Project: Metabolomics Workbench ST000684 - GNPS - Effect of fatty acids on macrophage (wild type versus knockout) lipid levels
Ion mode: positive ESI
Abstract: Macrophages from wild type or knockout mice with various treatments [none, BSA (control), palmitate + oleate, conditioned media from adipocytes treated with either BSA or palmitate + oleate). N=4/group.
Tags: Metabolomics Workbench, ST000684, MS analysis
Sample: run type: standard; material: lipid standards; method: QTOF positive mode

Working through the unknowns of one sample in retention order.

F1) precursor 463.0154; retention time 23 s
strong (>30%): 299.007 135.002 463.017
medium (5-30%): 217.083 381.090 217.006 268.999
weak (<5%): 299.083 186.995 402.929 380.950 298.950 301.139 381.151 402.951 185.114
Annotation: Tentative formulas, best first: C11H17N2O14P2+ (77% of fragment height). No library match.

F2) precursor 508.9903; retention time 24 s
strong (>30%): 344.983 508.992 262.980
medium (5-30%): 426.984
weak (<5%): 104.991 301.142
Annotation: Likely inorganic or metal-containing ion. Confidence 0.80.

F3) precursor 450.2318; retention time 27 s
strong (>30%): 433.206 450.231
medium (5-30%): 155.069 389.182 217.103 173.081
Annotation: Likely 1,4,7,14,17,20-hexaoxacyclohexacosane-8,13,21,26-tetrone, O=C1CCCCC(=O)OCCOCCOC(=O)CCCCC(=O)OCCOCCO1 (C20H32O10, [M+NH4]+). Likely class: Carboxylic acids and derivatives. Confidence 0.74.
Possible structures for C20H32O10 [M+NH4]+ (probability): 1,4,7,14,17,20-hexaoxacyclohexacosane-8,13,21,26-tetrone, O=C1CCCCC(=O)OCCOCCOC(=O)CCCCC(=O)OCCOCCO1, p=74%; something else, p=26%
Annotated peaks: 450.231 = precursor; 433.206 = C20H33O10+ loss of NH3; 389.182 = C18H29O9+ loss of C2H7NO; 217.103 = C10H17O5+; 173.081 = C8H13O4+; 155.069 = C8H11O3+

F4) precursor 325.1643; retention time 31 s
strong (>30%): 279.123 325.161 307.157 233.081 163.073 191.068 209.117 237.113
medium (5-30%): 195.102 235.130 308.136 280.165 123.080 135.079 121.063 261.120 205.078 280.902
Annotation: Losses from the precursor: NH3 to 308.136, C2H6O to 279.123. Tentative formulas, best first: C18H21N4O2+ (85% of fragment height). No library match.

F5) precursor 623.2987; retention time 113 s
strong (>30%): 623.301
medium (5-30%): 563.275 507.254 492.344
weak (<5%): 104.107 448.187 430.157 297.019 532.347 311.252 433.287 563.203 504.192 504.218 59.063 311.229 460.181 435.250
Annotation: Losses from the precursor: C2H4O2 to 563.275. Small ions: 104.107 C5H14NO+. Possible markers: 104.107 (choline). Formula: undetermined. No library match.

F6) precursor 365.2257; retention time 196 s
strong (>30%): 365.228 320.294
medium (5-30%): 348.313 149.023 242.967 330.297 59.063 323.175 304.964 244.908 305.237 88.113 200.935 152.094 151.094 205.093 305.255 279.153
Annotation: Losses from the precursor: C3H6 to 323.175. Small ions: 88.113 C5H14N+. Formula: undetermined. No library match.

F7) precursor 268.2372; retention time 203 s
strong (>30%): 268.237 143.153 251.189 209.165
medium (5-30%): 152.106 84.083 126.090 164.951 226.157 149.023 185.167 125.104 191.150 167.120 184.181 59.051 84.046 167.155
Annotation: Small ions: 167.155 C10H19N2+, 143.153 C8H19N2+, 84.046 C4H6NO+, 59.051 C3H7O+. Formula: undetermined. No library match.

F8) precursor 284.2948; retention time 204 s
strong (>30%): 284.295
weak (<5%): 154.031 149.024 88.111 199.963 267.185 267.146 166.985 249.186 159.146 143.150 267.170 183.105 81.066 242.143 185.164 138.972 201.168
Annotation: Best ion formula, uncertain: C18H38NO+.

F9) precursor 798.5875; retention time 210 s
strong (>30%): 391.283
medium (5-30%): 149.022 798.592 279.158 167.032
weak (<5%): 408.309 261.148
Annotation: Ion C48H80NO8+, likely [2M+NH4]+ of C24H38O4; structure open. Another ion of the same compound would help confirm this. Confidence 0.80.
Annotated peaks: 798.592 = precursor; 408.309 = C24H42NO4+; 391.283 = C24H39O4+; 279.158 = C16H23O4+; 167.032 = C8H7O4+; 149.022 = C8H5O3+

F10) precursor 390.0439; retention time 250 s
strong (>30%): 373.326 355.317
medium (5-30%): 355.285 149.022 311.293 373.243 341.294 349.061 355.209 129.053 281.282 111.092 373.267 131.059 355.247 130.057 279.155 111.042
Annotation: Small ions: 111.092 C6H11N2+. Formula: undetermined. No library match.

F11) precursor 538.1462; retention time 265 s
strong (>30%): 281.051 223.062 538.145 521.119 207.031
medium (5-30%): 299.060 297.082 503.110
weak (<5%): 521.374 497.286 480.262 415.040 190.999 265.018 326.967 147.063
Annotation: Losses from the precursor: NH3 to 521.119, H2O + NH3 to 503.110. Formula: undetermined. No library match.

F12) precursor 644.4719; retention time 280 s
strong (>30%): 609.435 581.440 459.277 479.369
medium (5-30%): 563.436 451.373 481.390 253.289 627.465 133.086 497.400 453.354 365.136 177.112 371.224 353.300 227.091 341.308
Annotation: Losses from the precursor: H2O + NH3 to 609.435. Tentative formulas, best first: C35H66NO9+ (93% of fragment height). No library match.

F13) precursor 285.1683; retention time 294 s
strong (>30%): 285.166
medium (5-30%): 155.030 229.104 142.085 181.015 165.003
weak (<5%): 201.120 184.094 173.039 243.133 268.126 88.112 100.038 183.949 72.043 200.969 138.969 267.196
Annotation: Losses from the precursor: C4H8 to 229.104. Small ions: 88.112 C5H14N+, 72.043 C3H6NO+. Formula: undetermined. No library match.

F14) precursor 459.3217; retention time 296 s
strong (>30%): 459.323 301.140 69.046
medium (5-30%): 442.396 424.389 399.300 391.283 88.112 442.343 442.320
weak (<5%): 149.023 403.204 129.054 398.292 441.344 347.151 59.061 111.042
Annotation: Losses from the precursor: C2H4O2 to 399.300. Small ions: 88.112 C5H14N+, 69.046 C3H5N2+. Formula: undetermined. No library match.

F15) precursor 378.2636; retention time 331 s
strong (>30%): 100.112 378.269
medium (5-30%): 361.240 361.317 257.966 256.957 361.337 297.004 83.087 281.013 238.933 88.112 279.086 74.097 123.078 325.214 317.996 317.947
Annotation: Small ions: 100.112 C6H14N+, 88.112 C5H14N+, 74.097 C4H12N+. Tentative formulas, best first: C22H36NO4+ (43% of fragment height). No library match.
